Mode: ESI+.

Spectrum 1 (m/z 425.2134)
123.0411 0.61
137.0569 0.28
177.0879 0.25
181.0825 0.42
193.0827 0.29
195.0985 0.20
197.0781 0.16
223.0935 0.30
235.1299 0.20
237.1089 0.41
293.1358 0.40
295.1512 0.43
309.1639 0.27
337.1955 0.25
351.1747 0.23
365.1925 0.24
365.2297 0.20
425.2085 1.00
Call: Precursor loses C2H4O2 to 365.1925. Observed at 7.0 min.

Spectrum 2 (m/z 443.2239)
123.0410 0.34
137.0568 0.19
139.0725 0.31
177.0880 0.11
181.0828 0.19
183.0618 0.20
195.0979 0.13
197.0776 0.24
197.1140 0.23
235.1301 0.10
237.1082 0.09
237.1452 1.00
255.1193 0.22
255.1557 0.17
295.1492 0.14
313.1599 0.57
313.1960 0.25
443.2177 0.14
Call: Likely formula C20H36O9 ([M+Na]+, ion C20H36NaO9+). Observed at 7.1 min.
Annotated peaks: 313.1599 = C14H26NaO6+; 255.1557 = C12H24NaO4+; 255.1193 = C11H20NaO5+; 237.1452 = C12H22NaO3+; 237.1082 = C11H18NaO4+; 235.1301 = C12H20NaO3+; 197.1140 = C9H18NaO3+; 197.0776 = C8H14NaO4+; 195.0979 = C9H16NaO3+; 183.0618 = C7H12NaO4+; 181.0828 = C8H14NaO3+; 177.0880 = C9H14NaO2+; 139.0725 = C6H12NaO2+; 137.0568 = C6H10NaO2+; 123.0410 = C5H8NaO2+

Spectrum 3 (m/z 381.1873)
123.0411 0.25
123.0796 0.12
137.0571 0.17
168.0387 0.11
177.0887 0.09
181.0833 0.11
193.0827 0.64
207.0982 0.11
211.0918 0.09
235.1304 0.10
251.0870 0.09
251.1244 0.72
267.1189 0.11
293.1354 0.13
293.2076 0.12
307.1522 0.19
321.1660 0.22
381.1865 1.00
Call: Ion formula probably C18H30NaO7+. Observed at 7.1 min.
Annotated peaks: 381.1865 = C18H30NaO7+ precursor; 321.1660 = C16H26NaO5+ (C2H4O2 lost); 307.1522 = C17H23O5+ (CH7NaO2 lost); 293.2076 = C16H30NaO3+ (C2O4 lost); 293.1354 = C14H22NaO5+ (C4H8O2 lost); 267.1189 = C12H20NaO5+; 251.1244 = C12H20NaO4+; 251.0870 = C11H16NaO5+; 235.1304 = C12H20NaO3+; 207.0982 = C10H16NaO3+; 193.0827 = C9H14NaO3+; 181.0833 = C8H14NaO3+; 177.0887 = C9H14NaO2+; 137.0571 = C6H10NaO2+; 123.0796 = C8H11O+; 123.0411 = C5H8NaO2+

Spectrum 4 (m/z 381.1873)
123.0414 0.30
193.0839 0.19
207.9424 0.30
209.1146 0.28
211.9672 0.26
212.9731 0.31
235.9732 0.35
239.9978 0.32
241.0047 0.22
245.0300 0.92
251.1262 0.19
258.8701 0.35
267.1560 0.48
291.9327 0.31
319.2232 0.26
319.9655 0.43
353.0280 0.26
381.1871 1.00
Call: Ion formula probably C18H30NaO7+. A better scan would help confirm this. Some main peaks are unassigned, so the spectrum may be mixed. Observed at 7.1 min.

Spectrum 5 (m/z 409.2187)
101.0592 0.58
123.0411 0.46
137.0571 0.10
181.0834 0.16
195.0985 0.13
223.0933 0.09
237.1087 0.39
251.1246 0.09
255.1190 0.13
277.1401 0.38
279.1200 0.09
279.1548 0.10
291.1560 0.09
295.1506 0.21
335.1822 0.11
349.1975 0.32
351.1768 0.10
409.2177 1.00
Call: Likely formula C20H34O7 ([M+Na]+, ion C20H34NaO7+). Observed at 7.2 min.
Annotated peaks: 409.2177 = C20H34NaO7+ precursor; 351.1768 = C17H28NaO6+ (C3H6O lost); 349.1975 = C18H30NaO5+ (C2H4O2 lost); 335.1822 = C17H28NaO5+ (C3H6O2 lost); 295.1506 = C14H24NaO5+; 291.1560 = C15H24NaO4+; 279.1548 = C14H24NaO4+; 279.1200 = C13H20NaO5+; 277.1401 = C14H22NaO4+; 255.1190 = C11H20NaO5+; 251.1246 = C12H20NaO4+; 237.1087 = C11H18NaO4+; 223.0933 = C10H16NaO4+; 195.0985 = C9H16NaO3+; 181.0834 = C8H14NaO3+; 137.0571 = C6H10NaO2+; 123.0411 = C5H8NaO2+; 101.0592 = C5H9O2+

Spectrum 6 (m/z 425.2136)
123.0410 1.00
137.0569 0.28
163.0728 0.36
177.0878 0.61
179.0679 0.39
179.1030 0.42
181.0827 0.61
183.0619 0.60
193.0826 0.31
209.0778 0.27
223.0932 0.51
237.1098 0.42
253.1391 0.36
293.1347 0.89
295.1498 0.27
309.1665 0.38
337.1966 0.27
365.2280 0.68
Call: Candidate ion formulas, none certain: C20H34NaO8+ 0.23. Observed at 7.2 min.

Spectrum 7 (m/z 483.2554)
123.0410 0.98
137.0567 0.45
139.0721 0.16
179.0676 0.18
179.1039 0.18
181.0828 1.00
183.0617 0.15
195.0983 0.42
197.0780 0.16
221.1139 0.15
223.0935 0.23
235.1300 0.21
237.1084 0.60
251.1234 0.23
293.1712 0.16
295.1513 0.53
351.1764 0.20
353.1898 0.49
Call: Candidate ion formulas, none certain: C23H40NaO9+ 0.25. Observed at 7.5 min.

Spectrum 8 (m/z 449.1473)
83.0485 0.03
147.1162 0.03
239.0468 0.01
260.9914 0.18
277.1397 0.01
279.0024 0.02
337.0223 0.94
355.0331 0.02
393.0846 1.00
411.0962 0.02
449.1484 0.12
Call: Tentatively CC(C)(C)c1ccc(OP2(=O)OCC3(COP(=O)(O)OC3)CO2)c(C(C)(C)C)c1 (C19H30O8P2, [M+H]+). Observed at 7.7 min.
Candidates for C19H30O8P2 [M+H]+, with the chance of each: CC(C)(C)c1ccc(OP2(=O)OCC3(COP(=O)(O)OC3)CO2)c(C(C)(C)C)c1 (0.51); not listed (0.49)
Annotated peaks: 449.1484 = C19H31O8P2+ precursor; 393.0846 = C15H23O8P2+ (C4H8 lost); 337.0223 = C11H15O8P2+; 260.9914 = C5H11O8P2+

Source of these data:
MS platform: LTQ Orbitrap Elite
This injection: material: sea spray aerosol on filter; run type: standard
Dataset: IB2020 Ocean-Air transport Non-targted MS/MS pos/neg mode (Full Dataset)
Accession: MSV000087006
